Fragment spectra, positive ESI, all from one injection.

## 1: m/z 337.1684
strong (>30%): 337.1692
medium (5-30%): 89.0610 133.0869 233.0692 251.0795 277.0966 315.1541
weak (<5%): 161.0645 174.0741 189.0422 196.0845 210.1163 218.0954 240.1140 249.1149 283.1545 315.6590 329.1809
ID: Likely calcium adduct ion: CaC17H29O4+. Estimated probability 0.51. Eluted at 3.0 min.

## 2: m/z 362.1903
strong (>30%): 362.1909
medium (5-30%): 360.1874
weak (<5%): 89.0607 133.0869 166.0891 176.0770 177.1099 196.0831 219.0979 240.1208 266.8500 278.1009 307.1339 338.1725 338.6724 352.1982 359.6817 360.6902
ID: No formula scored well. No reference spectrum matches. Eluted at 3.1 min.

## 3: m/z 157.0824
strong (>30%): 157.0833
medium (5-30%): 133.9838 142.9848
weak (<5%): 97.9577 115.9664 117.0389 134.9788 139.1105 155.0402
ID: Likely inorganic or metal-containing ion. Estimated probability 0.80. Eluted at 3.2 min.

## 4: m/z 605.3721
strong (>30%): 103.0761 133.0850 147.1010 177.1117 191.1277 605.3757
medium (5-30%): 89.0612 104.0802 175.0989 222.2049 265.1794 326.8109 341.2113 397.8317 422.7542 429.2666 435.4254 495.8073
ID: Likely COCCOCCOCCOCCOCCOCCOCCOCCOCCOCCOCCOCCOCCO (C27H56O14, [M+H]+). Estimated probability 0.72. Eluted at 3.2 min.
Ranked candidates for C27H56O14 [M+H]+: COCCOCCOCCOCCOCCOCCOCCOCCOCCOCCOCCOCCOCCO: 0.72 | none of these: 0.28
Annotated peaks: 89.0612 = C4H9O2+ | 103.0761 = C5H11O2+ (*CCOCCOC) | 133.0850 = C6H13O3+ | 147.1010 = C7H15O3+ (*CCOCCOCCOC) | 177.1117 = C8H17O4+ | 191.1277 = C9H19O4+ (*CCOCCOCCOCCOC) | 265.1794 = C16H25O3+ | 429.2666 = C19H41O10+ | 605.3757 = C27H57O14+ (precursor)

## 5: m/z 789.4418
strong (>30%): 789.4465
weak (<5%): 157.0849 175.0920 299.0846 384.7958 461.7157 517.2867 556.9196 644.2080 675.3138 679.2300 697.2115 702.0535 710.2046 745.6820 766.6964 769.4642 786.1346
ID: Best ion formula, uncertain: C34H70NaO18+. This ion alone may not settle the call. Eluted at 3.2 min.

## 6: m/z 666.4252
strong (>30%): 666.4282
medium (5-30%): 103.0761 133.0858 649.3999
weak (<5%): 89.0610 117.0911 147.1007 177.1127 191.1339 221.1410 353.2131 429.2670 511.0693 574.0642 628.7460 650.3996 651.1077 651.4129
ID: Best ion formula, uncertain: C29H64NO15+. Estimated probability 0.82. Eluted at 3.3 min.
Annotated peaks: 89.0610 = C4H9O2+ | 103.0761 = C5H11O2+ | 117.0911 = C6H13O2+ | 133.0858 = C6H13O3+ | 147.1007 = C7H15O3+ | 177.1127 = C8H17O4+ | 353.2131 = C23H29O3+ | 429.2670 = C19H41O10+ | 649.3999 = C29H61O15+ | 650.3996 = C28H60NO15+ | 666.4282 = C29H64NO15+ (precursor)

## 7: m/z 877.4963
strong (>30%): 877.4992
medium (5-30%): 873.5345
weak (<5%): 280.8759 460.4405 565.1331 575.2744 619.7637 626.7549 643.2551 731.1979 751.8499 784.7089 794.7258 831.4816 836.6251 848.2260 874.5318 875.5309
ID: Best ion formula, uncertain: C38H78NaO20+. This ion alone may not settle the call. Eluted at 3.3 min.

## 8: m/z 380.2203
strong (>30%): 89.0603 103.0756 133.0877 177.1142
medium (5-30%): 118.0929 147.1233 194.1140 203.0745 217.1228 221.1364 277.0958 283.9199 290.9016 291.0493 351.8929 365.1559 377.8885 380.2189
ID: No formula scored well. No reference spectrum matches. Eluted at 3.4 min.

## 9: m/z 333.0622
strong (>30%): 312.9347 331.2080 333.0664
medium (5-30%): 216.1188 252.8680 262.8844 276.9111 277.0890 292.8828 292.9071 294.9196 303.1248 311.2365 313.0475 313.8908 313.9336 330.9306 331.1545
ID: Ion formula C12H14N4NaO4S+; adduct and structure open. This ion alone may not settle the call. Much of the strong signal is not assigned to this ion. Eluted at 3.5 min.

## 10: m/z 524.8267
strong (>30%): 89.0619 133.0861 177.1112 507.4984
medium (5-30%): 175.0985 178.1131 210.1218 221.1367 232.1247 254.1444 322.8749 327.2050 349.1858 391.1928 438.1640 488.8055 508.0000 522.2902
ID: Losses from the precursor: 2 H2O to 488.8055. No formula scored well. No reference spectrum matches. Eluted at 3.5 min.

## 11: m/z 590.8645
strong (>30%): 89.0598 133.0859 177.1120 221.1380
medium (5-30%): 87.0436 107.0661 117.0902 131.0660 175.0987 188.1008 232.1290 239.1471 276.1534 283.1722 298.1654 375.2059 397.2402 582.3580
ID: No formula scored well. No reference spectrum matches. Eluted at 3.6 min.

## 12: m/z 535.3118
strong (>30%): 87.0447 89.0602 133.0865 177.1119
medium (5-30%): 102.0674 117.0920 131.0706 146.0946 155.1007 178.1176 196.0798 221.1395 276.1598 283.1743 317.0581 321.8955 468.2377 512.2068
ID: No formula scored well. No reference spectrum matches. Eluted at 3.8 min.

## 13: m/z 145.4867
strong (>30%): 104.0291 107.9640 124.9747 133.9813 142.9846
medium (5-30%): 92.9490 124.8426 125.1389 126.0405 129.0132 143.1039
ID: Likely inorganic or metal-containing ion. A better scan would help confirm this. Estimated probability 0.64. Eluted at 4.0 min.

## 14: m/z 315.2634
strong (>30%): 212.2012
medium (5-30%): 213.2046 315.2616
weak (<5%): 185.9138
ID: Tentatively 2-[3-(decanoylamino)propyl-dimethylazaniumyl]acetate, CCCCCCCCCC(=O)NCCC[N+](C)(C)CC(=O)[O-] (C17H34N2O3, [M+H]+). A better scan would help confirm this. Estimated probability 0.60. Eluted at 4.0 min.
Ranked candidates for C17H34N2O3 [M+H]+: 2-[3-(decanoylamino)propyl-dimethylazaniumyl]acetate, CCCCCCCCCC(=O)NCCC[N+](C)(C)CC(=O)[O-]: 0.60 | none of these: 0.40
Annotated peaks: 212.2012 = C13H26NO+ | 315.2616 = C17H35N2O3+ (precursor)

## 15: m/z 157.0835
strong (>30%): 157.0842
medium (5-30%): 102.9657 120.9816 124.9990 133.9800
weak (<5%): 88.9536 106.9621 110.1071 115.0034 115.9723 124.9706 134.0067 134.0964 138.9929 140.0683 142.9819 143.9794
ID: Best ion formula, uncertain: C6H14NaO3+. A better scan would help confirm this. Eluted at 4.1 min.

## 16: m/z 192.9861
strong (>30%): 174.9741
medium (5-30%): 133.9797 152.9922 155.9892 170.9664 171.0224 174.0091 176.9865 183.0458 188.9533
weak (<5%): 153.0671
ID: Best ion formula, uncertain: C3H7NaO6P+. A better scan would help confirm this. Eluted at 4.3 min.

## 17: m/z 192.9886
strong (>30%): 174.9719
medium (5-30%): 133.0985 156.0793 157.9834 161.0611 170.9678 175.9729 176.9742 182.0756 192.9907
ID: Best ion formula, uncertain: C3H7NaO6P+. A better scan would help confirm this. Much of the strong signal is not assigned to this ion. Eluted at 4.3 min.

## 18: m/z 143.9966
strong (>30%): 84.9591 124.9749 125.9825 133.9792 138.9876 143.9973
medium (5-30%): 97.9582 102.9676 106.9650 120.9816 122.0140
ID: Likely inorganic or metal-containing ion. Estimated probability 0.80. Eluted at 4.3 min.

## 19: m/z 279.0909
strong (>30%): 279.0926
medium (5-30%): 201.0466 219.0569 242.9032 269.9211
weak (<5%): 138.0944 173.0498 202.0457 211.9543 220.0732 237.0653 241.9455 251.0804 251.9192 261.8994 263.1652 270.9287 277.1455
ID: Tentatively Triphenylphosphine oxide, O=P(c1ccccc1)(c1ccccc1)c1ccccc1 (C18H15OP, [M+H]+). Eluted at 4.5 min.

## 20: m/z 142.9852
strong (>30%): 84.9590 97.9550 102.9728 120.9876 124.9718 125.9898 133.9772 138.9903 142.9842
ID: Likely inorganic or metal-containing ion. Estimated probability 0.80. Eluted at 4.6 min.

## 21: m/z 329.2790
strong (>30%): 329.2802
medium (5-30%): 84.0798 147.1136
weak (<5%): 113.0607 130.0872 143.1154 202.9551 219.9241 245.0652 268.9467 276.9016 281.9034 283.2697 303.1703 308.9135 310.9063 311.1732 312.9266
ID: Ion formula C18H37N2O3+; adduct and structure open. A better scan would help confirm this. Eluted at 4.6 min.

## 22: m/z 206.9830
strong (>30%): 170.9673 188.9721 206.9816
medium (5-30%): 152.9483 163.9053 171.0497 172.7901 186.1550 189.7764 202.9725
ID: Ion C2H9O7P2+, likely [M+H]+ of C2H8O7P2; structure open. Eluted at 4.6 min.

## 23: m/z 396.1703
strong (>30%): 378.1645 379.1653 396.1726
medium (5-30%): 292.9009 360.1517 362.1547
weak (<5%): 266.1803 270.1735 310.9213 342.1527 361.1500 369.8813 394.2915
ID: Best ion formula, uncertain: C21H28ClFNO3+. This ion alone may not settle the call. Estimated probability 0.67. Eluted at 4.9 min.
Annotated peaks: 360.1517 = C21H24ClFNO+ | 362.1547 = C20H25ClNO3+ | 378.1645 = C21H26ClFNO2+ | 396.1726 = C21H28ClFNO3+ (precursor)

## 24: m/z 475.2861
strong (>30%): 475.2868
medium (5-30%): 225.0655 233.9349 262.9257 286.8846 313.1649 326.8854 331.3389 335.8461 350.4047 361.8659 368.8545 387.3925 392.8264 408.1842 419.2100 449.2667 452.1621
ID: Ion formula C22H44NaO9+; adduct and structure open. This ion alone may not settle the call. Eluted at 5.0 min.

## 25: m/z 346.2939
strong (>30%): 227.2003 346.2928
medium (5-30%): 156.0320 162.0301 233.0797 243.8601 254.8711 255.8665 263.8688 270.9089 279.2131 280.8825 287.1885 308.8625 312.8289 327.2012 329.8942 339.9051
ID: Best ion formula, uncertain: C19H40NO4+. A better scan would help confirm this. Eluted at 5.0 min.

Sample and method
Source: Homo sapiens
Instrument: maXis
Clinical group: healthy
Extract: ethanol-water 1:1
Method: C18 reverse phase, ESI positive, maXis
Material: facial skin swab
Project: Shiseido skin samples
